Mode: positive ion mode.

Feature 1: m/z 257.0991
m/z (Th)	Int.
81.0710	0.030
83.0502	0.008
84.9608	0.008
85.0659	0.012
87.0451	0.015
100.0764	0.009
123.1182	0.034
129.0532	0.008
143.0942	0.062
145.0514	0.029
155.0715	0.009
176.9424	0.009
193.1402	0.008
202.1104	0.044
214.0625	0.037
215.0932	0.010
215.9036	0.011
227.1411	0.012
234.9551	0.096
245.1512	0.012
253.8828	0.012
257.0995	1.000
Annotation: The ion is C10H18NaO6+. This ion alone may not settle the call. It comes off at 2.0 min.

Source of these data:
Source: Homo sapiens
MS platform: Q Exactive
Study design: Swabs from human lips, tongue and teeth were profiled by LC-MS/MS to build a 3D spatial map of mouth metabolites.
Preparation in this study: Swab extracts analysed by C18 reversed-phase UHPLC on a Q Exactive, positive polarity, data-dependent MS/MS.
Method: C18 RP-UHPLC, Q Exactive, positive mode
Material: mouth swab
Study: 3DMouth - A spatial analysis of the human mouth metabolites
Keywords: Human, Swab, Mouth, Teeth
MassIVE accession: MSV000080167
